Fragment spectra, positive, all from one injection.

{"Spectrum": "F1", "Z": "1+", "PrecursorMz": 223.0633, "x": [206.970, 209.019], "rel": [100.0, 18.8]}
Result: Tentative composition C11H12ClN2O+. A better scan would help confirm this. Some main peaks are unassigned, so the spectrum may be mixed. Eluted at 319 s.

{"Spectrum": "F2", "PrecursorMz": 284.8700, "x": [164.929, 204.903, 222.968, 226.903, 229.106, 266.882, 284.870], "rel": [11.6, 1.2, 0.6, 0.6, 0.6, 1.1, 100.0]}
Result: Likely inorganic or metal-containing ion. Eluted at 326 s.

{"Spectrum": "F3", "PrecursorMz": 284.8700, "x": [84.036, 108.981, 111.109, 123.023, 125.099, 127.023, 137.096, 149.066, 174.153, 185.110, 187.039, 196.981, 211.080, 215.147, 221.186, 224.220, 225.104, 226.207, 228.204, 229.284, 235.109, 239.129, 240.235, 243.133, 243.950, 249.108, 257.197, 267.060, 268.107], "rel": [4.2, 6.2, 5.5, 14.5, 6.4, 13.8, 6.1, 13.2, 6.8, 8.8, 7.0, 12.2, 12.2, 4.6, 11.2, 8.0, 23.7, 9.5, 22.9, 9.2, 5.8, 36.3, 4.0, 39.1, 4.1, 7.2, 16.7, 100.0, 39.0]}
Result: Likely inorganic or metal-containing ion. A better scan would help confirm this. Eluted at 327 s.

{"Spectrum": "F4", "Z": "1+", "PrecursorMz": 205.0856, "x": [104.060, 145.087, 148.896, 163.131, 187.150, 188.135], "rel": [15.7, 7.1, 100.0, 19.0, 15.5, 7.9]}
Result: Tentative composition C12H13O3+. A better scan would help confirm this. Some main peaks are unassigned, so the spectrum may be mixed. Eluted at 331 s.

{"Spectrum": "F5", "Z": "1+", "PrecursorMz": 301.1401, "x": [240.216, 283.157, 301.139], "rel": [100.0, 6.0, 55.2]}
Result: The ion is C16H22NaO4+. This ion alone may not settle the call. Eluted at 331 s.

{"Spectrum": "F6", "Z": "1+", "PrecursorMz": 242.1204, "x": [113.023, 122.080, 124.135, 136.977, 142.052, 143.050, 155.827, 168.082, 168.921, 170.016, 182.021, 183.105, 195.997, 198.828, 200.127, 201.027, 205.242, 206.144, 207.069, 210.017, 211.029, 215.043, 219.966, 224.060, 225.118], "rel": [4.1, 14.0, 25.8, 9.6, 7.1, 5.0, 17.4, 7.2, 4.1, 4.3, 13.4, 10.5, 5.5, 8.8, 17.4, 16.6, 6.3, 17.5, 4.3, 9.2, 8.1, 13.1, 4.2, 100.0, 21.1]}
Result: Neutral losses: HCl to 206.144. Low-mass fragments fit 122.080 C4H12NO3+. Eluted at 334 s.

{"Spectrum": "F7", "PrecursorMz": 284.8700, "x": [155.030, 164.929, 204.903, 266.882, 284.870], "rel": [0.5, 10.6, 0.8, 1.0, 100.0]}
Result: Likely inorganic or metal-containing ion. Eluted at 336 s.

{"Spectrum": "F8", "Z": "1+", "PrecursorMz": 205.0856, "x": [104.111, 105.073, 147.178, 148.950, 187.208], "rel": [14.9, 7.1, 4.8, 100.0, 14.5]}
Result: Tentative composition C12H13O3+. A better scan would help confirm this. Some main peaks are unassigned, so the spectrum may be mixed. Eluted at 340 s.

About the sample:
Mass spectrometer: LTQ Velos ETD
Sample: run type: blank; method: LC-MS/MS lipidomics, positive mode
Title: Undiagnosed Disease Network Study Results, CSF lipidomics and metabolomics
